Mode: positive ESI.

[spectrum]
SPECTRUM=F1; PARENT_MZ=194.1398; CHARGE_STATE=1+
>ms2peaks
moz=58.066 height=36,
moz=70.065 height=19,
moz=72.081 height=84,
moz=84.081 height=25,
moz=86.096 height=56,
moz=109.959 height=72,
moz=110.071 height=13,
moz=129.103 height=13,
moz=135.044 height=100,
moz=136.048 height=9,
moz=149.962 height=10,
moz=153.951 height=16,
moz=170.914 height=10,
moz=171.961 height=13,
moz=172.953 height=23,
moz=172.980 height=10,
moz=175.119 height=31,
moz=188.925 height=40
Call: By mass alone: 86.096 C5H12N+, 72.081 C4H10N+, 58.066 C3H8N+. Commonly read as 86.096 (leucine or isoleucine immonium), though other structures fit. No confident formula. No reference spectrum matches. Observed at 94 s.

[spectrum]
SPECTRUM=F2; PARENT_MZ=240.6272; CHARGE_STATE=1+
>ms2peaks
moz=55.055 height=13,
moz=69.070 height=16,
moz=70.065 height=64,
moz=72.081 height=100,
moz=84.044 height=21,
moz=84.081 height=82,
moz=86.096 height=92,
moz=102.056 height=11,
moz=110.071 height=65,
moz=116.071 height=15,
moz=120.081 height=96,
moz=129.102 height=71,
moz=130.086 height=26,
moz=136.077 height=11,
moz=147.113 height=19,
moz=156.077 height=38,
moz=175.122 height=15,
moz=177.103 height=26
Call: No confident formula. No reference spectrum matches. Observed at 108 s.

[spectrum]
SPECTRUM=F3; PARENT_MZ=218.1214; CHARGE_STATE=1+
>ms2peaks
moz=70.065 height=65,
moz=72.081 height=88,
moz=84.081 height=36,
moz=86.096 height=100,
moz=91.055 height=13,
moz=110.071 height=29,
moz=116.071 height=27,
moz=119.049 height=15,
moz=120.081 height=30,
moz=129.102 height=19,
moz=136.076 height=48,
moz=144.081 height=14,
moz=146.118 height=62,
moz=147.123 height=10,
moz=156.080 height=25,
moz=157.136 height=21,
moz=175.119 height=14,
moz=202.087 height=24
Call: By mass alone: 116.071 C5H10NO2+, 86.096 C5H12N+, 84.081 C5H10N+, 72.081 C4H10N+, 70.065 C4H8N+. Commonly read as 86.096 (leucine or isoleucine immonium), 84.081 (lysine or pipecolate immonium), 70.065 (proline immonium), though other structures fit. Ranked ion formulas (unconfirmed): C10H20NO2S+ (score 0.48, explains 65%). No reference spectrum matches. Observed at 111 s.

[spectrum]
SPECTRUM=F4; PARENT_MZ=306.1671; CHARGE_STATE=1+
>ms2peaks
moz=69.070 height=8 ann=C5H9+,
moz=70.065 height=37 ann=C4H8N+,
moz=72.081 height=27 ann=C4H10N+,
moz=84.045 height=6 ann=C4H6NO+,
moz=84.081 height=21 ann=C5H10N+,
moz=86.096 height=100 ann=C5H12N+,
moz=110.071 height=18 ann=C5H8N3+ (C7H16O6 lost),
moz=116.072 height=7,
moz=120.082 height=15,
moz=126.022 height=6,
moz=129.102 height=13 ann=C6H13N2O+ (C6H11NO5 lost),
moz=130.086 height=9 ann=C6H12NO2+ (C6H12N2O4 lost),
moz=136.076 height=8 ann=C8H10NO+ (C4H14N2O5 lost),
moz=143.118 height=6 ann=C7H15N2O+ (C5H9NO5 lost),
moz=147.115 height=7,
moz=165.091 height=9 ann=C10H13O2+ (C2H11N3O4 lost),
moz=175.119 height=7,
moz=201.124 height=8 ann=C9H17N2O3+ (C3H7NO3 lost)
Call: Best ion formula, uncertain: C12H24N3O6+. The call may need more than this one scan. Confidence 0.68. Observed at 136 s.
Ranked candidates for C12H23N3O6 [M+H]+: 0.07 Ser-Ser-Ile, CCC(C)C(NC(=O)C(CO)NC(=O)C(N)CO)C(=O)O; 0.04 Ser-Ser-Leu, CC(C)CC(NC(=O)C(CO)NC(=O)C(N)CO)C(=O)O; 0.89 other

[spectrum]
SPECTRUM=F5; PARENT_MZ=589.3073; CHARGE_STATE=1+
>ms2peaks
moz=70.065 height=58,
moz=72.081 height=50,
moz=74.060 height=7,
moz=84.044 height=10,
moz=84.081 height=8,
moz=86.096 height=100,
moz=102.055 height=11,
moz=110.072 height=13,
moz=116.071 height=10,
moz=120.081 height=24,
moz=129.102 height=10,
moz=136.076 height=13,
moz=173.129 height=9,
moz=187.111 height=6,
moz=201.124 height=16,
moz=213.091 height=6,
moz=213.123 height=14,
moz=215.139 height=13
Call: By mass alone: 120.081 C8H10N+, 116.071 C5H10NO2+, 102.055 C4H8NO2+, 86.096 C5H12N+, 84.081 C5H10N+, 84.044 C4H6NO+, 74.060 C3H8NO+, 72.081 C4H10N+, 70.065 C4H8N+. Commonly read as 120.081 (phenylalanine immonium), 86.096 (leucine or isoleucine immonium), 70.065 (proline immonium), though other structures fit. No confident formula. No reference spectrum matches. Observed at 152 s.

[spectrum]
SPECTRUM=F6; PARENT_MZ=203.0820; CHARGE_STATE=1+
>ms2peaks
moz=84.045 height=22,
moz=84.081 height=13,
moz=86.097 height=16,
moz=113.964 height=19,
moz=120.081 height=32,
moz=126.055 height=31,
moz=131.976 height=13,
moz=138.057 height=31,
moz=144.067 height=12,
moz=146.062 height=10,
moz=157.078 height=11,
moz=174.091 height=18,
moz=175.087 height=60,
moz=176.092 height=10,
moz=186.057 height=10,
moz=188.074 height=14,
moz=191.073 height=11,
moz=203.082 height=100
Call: Best ion formula, uncertain: C11H11N2O2+. The call may need more than this one scan. Observed at 159 s.

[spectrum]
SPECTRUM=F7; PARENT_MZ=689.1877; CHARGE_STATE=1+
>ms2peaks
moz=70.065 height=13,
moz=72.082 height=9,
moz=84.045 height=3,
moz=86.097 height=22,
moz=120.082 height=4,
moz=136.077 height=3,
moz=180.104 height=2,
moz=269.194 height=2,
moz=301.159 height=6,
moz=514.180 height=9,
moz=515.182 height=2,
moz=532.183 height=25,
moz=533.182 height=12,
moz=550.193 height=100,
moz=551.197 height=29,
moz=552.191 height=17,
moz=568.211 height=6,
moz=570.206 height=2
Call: By mass alone: 86.097 C5H12N+, 72.082 C4H10N+, 70.065 C4H8N+. Commonly read as 86.097 (leucine or isoleucine immonium), though other structures fit. No confident formula. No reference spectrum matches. Observed at 182 s.

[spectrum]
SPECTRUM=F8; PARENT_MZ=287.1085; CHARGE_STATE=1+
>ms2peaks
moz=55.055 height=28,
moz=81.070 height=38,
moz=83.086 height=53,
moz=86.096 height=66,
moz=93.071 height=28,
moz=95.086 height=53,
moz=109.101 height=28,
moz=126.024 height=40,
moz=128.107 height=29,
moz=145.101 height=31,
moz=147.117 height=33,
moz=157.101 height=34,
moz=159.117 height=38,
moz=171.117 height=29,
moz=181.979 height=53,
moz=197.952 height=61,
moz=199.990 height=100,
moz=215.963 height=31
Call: By mass alone: 159.117 C12H15+, 157.101 C12H13+, 147.117 C11H15+, 145.101 C11H13+, 109.101 C8H13+, 95.086 C7H11+, 93.071 C7H9+, 86.096 C5H12N+, 83.086 C6H11+, 81.070 C6H9+, 55.055 C4H7+. Commonly read as 86.096 (leucine or isoleucine immonium), though other structures fit. No confident formula. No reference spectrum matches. Observed at 184 s.

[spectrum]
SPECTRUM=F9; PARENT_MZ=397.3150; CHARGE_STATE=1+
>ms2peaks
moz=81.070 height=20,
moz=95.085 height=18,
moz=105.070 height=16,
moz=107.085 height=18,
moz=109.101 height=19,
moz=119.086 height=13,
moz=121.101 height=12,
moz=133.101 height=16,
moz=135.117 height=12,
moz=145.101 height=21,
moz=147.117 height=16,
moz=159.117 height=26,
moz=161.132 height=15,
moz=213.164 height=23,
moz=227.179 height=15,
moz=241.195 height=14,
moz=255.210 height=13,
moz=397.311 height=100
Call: By mass alone: 161.132 C12H17+, 159.117 C12H15+, 147.117 C11H15+, 145.101 C11H13+, 135.117 C10H15+, 133.101 C10H13+, 121.101 C9H13+, 119.086 C9H11+, 109.101 C8H13+, 107.085 C8H11+, 105.070 C8H9+, 95.085 C7H11+, 81.070 C6H9+. No confident formula. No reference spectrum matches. Observed at 271 s.

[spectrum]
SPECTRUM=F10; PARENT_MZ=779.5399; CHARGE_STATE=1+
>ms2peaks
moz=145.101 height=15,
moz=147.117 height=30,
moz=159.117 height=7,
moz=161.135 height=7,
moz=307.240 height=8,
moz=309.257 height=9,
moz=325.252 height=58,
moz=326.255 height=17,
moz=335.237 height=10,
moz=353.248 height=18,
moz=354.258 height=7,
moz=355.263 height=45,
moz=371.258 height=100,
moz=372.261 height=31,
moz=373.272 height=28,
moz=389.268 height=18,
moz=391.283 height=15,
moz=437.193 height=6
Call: By mass alone: 159.117 C12H15+, 147.117 C11H15+, 145.101 C11H13+. No confident formula. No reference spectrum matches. Observed at 293 s.

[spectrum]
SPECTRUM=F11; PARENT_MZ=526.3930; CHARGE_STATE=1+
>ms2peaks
moz=57.070 height=2,
moz=89.060 height=7 ann=C4H9O2+,
moz=104.107 height=2,
moz=133.086 height=4,
moz=184.073 height=12 ann=C9H12O4+•,
moz=185.077 height=4,
moz=227.169 height=3,
moz=227.180 height=5 ann=C17H23+,
moz=227.201 height=100 ann=C14H27O2+,
moz=228.204 height=15,
moz=341.304 height=2
Call: Likely CCCCCCCCCCCC(=O)OCCOCCOCCOCCOCCOCCOCCO or a close isomer (C26H52O9, [M+NH4]+). Likely class: Fatty Acyls. Confidence 0.71. Observed at 325 s.
Ranked candidates for C26H52O9 [M+NH4]+: 0.71 CCCCCCCCCCCC(=O)OCCOCCOCCOCCOCCOCCOCCO; 0.29 other

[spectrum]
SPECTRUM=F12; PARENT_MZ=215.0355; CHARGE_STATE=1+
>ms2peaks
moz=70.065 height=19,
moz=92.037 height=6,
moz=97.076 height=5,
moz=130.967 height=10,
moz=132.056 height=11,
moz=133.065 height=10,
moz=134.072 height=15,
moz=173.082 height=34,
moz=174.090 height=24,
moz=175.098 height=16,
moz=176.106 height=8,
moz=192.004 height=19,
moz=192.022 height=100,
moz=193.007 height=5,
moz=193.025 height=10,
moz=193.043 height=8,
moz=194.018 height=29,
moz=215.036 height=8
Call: No confident formula. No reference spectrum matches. Observed at 387 s.

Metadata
Sample origin: Mus musculus
Mass spectrometer: Q-Exactive
Preparation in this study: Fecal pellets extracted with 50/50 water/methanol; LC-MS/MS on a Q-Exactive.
Material: feces
Latitude and longitude as deposited: 32.84 N, 117.26 W
Dose: 8 weeks
Genotype: LDLR knockout
Treatment: room air control
Time: collection 8
Cage: 3
Extract: 50/50 water/methanol
Medium: high-fat diet
Setting: On counter
Dataset: Mouse Fecal Metabolites
MassIVE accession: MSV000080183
